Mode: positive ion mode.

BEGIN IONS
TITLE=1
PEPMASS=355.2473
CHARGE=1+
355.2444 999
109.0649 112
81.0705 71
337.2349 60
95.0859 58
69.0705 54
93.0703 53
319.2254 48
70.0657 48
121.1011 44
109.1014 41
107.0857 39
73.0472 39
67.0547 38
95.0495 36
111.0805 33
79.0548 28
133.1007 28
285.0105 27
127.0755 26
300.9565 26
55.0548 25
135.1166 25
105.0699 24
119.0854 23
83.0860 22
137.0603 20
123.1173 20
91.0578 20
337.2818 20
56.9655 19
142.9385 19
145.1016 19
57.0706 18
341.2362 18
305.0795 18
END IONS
By mass alone: 145.1016 C11H13+, 137.0603 C8H9O2+, 127.0755 C7H11O2+, 123.1173 C9H15+, 121.1011 C9H13+, 119.0854 C9H11+, 111.0805 C7H11O+, 109.1014 C8H13+, 109.0649 C7H9O+, 107.0857 C8H11+, 105.0699 C8H9+, 95.0859 C7H11+, 95.0495 C6H7O+, 93.0703 C7H9+, 83.0860 C6H11+, 81.0705 C6H9+, 79.0548 C6H7+, 70.0657 C4H8N+, 69.0705 C5H9+, 67.0547 C5H7+, 57.0706 C4H9+, 55.0548 C4H7+. Commonly read as 70.0657 (proline immonium), though other structures fit. The spectrum may be mixed. RT 6.3 min. Collision energy 40.

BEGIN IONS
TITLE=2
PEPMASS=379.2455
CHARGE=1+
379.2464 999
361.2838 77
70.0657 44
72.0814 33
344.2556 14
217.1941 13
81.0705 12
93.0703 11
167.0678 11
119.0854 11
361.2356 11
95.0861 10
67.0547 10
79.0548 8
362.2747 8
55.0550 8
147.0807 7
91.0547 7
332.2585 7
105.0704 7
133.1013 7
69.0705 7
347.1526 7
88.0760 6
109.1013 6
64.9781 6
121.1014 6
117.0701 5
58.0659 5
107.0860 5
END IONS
Mass differences fit H2O to 361.2356, C6H10O5 to 217.1941. By mass alone: 133.1013 C10H13+, 121.1014 C9H13+, 119.0854 C9H11+, 117.0701 C9H9+, 109.1013 C8H13+, 107.0860 C8H11+, 105.0704 C8H9+, 95.0861 C7H11+, 93.0703 C7H9+, 91.0547 C7H7+, 88.0760 C4H10NO+, 81.0705 C6H9+, 79.0548 C6H7+, 72.0814 C4H10N+, 70.0657 C4H8N+, 69.0705 C5H9+, 67.0547 C5H7+, 58.0659 C3H8N+, 55.0550 C4H7+. Commonly read as 70.0657 (proline immonium), though other structures fit. RT 6.3 min. Collision energy 40.

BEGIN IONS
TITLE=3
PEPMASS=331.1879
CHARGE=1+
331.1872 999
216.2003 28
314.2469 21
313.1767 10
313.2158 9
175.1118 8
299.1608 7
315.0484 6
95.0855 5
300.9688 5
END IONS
Ion formula probably C18H28NaO4+. This scan alone may not settle the call. RT 6.3 min. Collision energy 40.

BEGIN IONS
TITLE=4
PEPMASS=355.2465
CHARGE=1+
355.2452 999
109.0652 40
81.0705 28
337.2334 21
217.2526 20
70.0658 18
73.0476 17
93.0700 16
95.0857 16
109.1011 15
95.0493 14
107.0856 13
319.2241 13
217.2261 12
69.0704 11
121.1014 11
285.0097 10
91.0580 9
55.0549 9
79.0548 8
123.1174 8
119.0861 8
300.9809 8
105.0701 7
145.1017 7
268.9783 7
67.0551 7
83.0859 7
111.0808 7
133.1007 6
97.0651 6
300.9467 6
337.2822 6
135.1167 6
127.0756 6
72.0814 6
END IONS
By mass alone: 145.1017 C11H13+, 135.1167 C10H15+, 127.0756 C7H11O2+, 123.1174 C9H15+, 121.1014 C9H13+, 119.0861 C9H11+, 111.0808 C7H11O+, 109.1011 C8H13+, 109.0652 C7H9O+, 107.0856 C8H11+, 105.0701 C8H9+, 97.0651 C6H9O+, 95.0857 C7H11+, 95.0493 C6H7O+, 93.0700 C7H9+, 83.0859 C6H11+, 81.0705 C6H9+, 79.0548 C6H7+, 72.0814 C4H10N+, 70.0658 C4H8N+, 69.0704 C5H9+, 55.0549 C4H7+. Commonly read as 70.0658 (proline immonium), though other structures fit. RT 6.3 min. Collision energy 40.

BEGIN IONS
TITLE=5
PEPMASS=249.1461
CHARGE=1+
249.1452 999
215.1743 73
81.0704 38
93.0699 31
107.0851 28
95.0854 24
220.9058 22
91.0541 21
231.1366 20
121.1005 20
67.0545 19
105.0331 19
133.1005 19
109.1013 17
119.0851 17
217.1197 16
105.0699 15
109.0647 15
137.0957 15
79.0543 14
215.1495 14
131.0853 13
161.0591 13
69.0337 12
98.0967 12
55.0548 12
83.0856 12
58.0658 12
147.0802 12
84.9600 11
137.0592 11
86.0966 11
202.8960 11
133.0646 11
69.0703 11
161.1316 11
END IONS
Mass differences fit H2O to 231.1366, CH4O to 217.1197. By mass alone: 109.1013 C8H13+, 109.0647 C7H9O+, 98.0967 C6H12N+, 95.0854 C7H11+, 93.0699 C7H9+, 86.0966 C5H12N+, 83.0856 C6H11+, 81.0704 C6H9+, 79.0543 C6H7+, 69.0703 C5H9+, 69.0337 C4H5O+, 67.0545 C5H7+, 58.0658 C3H8N+, 55.0548 C4H7+. Commonly read as 86.0966 (leucine or isoleucine immonium), though other structures fit. RT 6.3 min. Collision energy 40.

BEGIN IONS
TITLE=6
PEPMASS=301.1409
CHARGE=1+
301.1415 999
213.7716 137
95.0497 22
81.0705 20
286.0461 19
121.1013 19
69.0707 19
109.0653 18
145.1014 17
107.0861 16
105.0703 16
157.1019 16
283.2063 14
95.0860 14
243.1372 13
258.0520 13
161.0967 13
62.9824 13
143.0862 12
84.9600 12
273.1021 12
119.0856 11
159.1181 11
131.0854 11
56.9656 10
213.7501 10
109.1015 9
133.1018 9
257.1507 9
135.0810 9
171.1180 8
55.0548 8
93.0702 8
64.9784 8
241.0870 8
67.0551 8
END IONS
Ion formula probably C16H22NaO4+. RT 6.3 min. Collision energy 40.

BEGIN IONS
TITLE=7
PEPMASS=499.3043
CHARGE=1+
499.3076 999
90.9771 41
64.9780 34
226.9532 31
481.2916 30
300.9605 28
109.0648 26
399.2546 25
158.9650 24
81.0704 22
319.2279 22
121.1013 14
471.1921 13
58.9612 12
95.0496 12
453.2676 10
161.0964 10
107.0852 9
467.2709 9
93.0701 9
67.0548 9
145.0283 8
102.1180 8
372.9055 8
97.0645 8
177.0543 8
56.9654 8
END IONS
By mass alone: 121.1013 C9H13+, 109.0648 C7H9O+, 95.0496 C6H7O+, 93.0701 C7H9+, 81.0704 C6H9+, 67.0548 C5H7+. RT 6.3 min. Collision energy 40.

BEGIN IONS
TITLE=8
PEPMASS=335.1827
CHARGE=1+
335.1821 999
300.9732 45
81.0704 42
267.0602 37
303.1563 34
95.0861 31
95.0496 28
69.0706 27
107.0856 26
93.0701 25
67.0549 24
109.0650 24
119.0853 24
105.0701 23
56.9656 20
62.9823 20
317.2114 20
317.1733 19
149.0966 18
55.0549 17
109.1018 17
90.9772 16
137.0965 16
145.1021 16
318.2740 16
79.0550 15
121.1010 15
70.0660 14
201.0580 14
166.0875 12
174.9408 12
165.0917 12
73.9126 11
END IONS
Mass differences fit H2O to 317.1733, CH4O to 303.1563. By mass alone: 165.0917 C10H13O2+, 149.0966 C10H13O+, 145.1021 C11H13+, 137.0965 C9H13O+, 121.1010 C9H13+, 119.0853 C9H11+, 109.1018 C8H13+, 109.0650 C7H9O+, 107.0856 C8H11+, 105.0701 C8H9+, 95.0861 C7H11+, 95.0496 C6H7O+, 93.0701 C7H9+, 81.0704 C6H9+, 79.0550 C6H7+, 69.0706 C5H9+, 67.0549 C5H7+, 55.0549 C4H7+. RT 6.3 min. Collision energy 40.

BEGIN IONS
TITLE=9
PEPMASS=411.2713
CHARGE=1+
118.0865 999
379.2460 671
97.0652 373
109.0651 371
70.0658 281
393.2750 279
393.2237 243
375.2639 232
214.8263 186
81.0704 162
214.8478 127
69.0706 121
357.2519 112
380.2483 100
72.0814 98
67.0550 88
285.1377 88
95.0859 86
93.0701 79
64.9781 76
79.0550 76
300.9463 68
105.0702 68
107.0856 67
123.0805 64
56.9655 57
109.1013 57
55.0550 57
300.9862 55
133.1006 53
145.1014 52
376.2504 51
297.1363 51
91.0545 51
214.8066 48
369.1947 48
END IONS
Mass differences fit CH4O to 379.2460. By mass alone: 145.1014 C11H13+, 123.0805 C8H11O+, 118.0865 C5H12NO2+, 109.1013 C8H13+, 109.0651 C7H9O+, 107.0856 C8H11+, 105.0702 C8H9+, 97.0652 C6H9O+, 95.0859 C7H11+, 93.0701 C7H9+, 91.0545 C7H7+, 81.0704 C6H9+, 79.0550 C6H7+, 72.0814 C4H10N+, 70.0658 C4H8N+, 69.0706 C5H9+, 55.0550 C4H7+. Commonly read as 70.0658 (proline immonium), though other structures fit. The spectrum may be mixed. RT 6.3 min. Collision energy 40.

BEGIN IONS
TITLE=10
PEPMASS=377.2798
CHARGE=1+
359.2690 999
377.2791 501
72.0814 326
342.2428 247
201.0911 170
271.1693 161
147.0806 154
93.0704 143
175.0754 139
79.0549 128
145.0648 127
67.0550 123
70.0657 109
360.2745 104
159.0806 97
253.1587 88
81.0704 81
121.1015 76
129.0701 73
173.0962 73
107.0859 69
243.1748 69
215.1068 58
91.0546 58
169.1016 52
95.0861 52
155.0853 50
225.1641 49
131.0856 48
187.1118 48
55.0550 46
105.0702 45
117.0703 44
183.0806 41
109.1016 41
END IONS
Likely formula C22H36N2O3 ([M+H]+, ion C22H37N2O3+). RT 6.3 min. Collision energy 40.
Assigned peaks: 377.2791 C22H37N2O3+ (precursor); 342.2428 C22H32NO2+ (loss of H2O + NH3); 243.1748 C17H23O+; 201.0911 C13H13O2+; 187.1118 C13H15O+; 183.0806 C13H11O+; 175.0754 C11H11O2+; 173.0962 C12H13O+; 169.1016 C13H13+; 159.0806 C11H11O+; 155.0853 C12H11+; 147.0806 C10H11O+; 145.0648 C10H9O+; 131.0856 C10H11+; 129.0701 C10H9+; 121.1015 C9H13+; 117.0703 C9H9+; 109.1016 C8H13+; 107.0859 C8H11+; 105.0702 C8H9+; 95.0861 C7H11+; 93.0704 C7H9+; 91.0546 C7H7+; 81.0704 C6H9+; 79.0549 C6H7+; 72.0814 C4H10N+; 70.0657 C4H8N+; 67.0550 C5H7+; 55.0550 C4H7+

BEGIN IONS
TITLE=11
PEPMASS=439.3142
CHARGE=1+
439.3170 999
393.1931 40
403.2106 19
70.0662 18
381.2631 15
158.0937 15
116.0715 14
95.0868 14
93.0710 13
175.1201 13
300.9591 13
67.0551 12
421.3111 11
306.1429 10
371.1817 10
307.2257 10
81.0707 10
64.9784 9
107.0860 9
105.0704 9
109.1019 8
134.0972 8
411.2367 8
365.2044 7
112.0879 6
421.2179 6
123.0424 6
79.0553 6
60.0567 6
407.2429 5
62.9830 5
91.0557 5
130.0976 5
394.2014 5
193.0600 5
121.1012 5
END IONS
By mass alone: 134.0972 C9H12N+, 130.0976 C5H12N3O+, 121.1012 C9H13+, 116.0715 C5H10NO2+, 109.1019 C8H13+, 107.0860 C8H11+, 105.0704 C8H9+, 81.0707 C6H9+. RT 6.3 min. Collision energy 40.

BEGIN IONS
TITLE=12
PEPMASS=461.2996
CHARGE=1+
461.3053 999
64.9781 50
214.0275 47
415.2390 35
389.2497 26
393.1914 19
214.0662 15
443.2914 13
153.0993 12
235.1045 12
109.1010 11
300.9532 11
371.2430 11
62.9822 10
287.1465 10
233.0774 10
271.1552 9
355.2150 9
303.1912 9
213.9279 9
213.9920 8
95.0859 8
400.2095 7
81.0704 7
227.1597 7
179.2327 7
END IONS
Mass differences fit H2O to 443.2914. By mass alone: 109.1010 C8H13+, 95.0859 C7H11+, 81.0704 C6H9+. RT 6.3 min. Collision energy 40.

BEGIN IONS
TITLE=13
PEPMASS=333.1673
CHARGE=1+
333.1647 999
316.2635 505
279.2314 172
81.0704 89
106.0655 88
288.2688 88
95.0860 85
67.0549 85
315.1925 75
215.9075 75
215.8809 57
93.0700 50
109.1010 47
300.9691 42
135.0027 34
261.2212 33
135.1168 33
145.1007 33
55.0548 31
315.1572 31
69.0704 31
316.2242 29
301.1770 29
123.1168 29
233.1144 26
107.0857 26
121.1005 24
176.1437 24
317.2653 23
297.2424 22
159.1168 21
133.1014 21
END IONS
Likely formula C17H26O5 ([M+Na]+, ion C17H26NaO5+). The spectrum may be mixed. RT 6.3 min. Collision energy 40.

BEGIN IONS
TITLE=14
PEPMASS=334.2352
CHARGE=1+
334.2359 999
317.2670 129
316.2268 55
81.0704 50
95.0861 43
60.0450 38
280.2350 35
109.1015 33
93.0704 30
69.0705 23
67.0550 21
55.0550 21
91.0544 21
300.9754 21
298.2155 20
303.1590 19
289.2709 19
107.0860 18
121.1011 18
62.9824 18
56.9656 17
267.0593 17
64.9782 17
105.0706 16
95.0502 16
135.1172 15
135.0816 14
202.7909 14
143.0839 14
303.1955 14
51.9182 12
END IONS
Mass differences fit 2 H2O to 298.2155. By mass alone: 135.1172 C10H15+, 121.1011 C9H13+, 109.1015 C8H13+, 107.0860 C8H11+, 105.0706 C8H9+, 95.0861 C7H11+, 93.0704 C7H9+, 91.0544 C7H7+, 81.0704 C6H9+, 69.0705 C5H9+, 67.0550 C5H7+, 60.0450 C2H6NO+. Commonly read as 91.0544 (benzyl or tropylium), though other structures fit. RT 6.3 min. Collision energy 40.

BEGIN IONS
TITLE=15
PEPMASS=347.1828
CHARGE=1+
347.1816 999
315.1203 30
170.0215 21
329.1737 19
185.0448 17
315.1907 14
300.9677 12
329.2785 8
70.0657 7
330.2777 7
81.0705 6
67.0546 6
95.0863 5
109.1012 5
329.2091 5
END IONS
Mass differences fit H2O to 329.1737. By mass alone: 109.1012 C8H13+, 95.0863 C7H11+, 81.0705 C6H9+, 70.0657 C4H8N+, 67.0546 C5H7+. Commonly read as 70.0657 (proline immonium), though other structures fit. RT 6.3 min. Collision energy 40.

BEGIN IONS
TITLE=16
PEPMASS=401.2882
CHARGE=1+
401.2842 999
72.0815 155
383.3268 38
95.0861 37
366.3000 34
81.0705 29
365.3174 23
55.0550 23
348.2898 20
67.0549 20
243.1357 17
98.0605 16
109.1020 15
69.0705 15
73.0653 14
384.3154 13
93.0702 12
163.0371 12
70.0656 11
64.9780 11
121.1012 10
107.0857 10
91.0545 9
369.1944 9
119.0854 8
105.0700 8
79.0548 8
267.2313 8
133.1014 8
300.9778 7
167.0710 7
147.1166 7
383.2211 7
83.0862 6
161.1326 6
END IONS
By mass alone: 133.1014 C10H13+, 121.1012 C9H13+, 119.0854 C9H11+, 109.1020 C8H13+, 107.0857 C8H11+, 105.0700 C8H9+, 98.0605 C5H8NO+, 95.0861 C7H11+, 93.0702 C7H9+, 91.0545 C7H7+, 81.0705 C6H9+, 79.0548 C6H7+, 73.0653 C4H9O+, 72.0815 C4H10N+, 70.0656 C4H8N+, 69.0705 C5H9+, 67.0549 C5H7+. The spectrum may be mixed. RT 6.3 min. Collision energy 40.

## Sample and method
Source: Triticum aestivum
Mass spectrometer: Thermo Q Exactive HF-X Orbitrap
Sample metadata: strain: Zhoumai 22; extract: 80% methanol; material: grain; method: positive polarity, C18; sample source: wheat grains; cultivar: ZM22
Title: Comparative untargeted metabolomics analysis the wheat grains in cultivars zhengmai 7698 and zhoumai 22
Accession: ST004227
